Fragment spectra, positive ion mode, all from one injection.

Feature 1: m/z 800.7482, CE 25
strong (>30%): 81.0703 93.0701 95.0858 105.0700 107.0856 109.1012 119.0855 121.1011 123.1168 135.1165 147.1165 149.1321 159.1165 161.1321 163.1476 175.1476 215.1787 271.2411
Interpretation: Fragments with one fitting formula: 161.1321 C12H17+, 159.1165 C12H15+, 149.1321 C11H17+, 147.1165 C11H15+, 135.1165 C10H15+, 123.1168 C9H15+, 121.1011 C9H13+, 119.0855 C9H11+, 109.1012 C8H13+, 107.0856 C8H11+, 105.0700 C8H9+, 95.0858 C7H11+, 93.0701 C7H9+, 81.0703 C6H9+. It comes off at 16.6 min.

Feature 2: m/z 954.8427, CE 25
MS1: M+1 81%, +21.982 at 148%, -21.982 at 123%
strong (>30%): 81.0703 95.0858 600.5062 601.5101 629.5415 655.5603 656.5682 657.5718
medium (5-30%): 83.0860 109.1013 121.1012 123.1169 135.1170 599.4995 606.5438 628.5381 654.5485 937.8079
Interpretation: Best ion formula, uncertain: C61H112NO6+. Likely class: Glycerolipids. It comes off at 16.6 min.
Peak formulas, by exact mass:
- 81.0703: C6H9+
- 83.0860: C6H11+
- 95.0858: C7H11+
- 109.1013: C8H13+
- 121.1012: C9H13+
- 123.1169: C9H15+
- 135.1170: C10H15+
- 601.5101: C38H67NO4+•
- 606.5438: C38H72NO4+
- 629.5415: C40H71NO4+•
- 654.5485: C42H72NO4+
- 657.5718: C42H75NO4+•

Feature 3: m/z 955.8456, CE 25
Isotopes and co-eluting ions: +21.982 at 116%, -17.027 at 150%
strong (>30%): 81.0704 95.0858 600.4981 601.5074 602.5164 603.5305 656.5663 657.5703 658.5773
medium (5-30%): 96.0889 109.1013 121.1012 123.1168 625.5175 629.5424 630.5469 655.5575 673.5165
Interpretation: Best ion formula, uncertain: C61H112NO6+. Likely class: Glycerolipids. What was isolated is the M+1 isotope of that ion. It comes off at 16.6 min.

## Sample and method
Species: Mus musculus
Acquired on: Thermo Q Exactive Plus Orbitrap
Genotype: wild type
Material: liver
Method: positive mode, reversed phase C18
Treatment: 24 h fasting, no NAC
Run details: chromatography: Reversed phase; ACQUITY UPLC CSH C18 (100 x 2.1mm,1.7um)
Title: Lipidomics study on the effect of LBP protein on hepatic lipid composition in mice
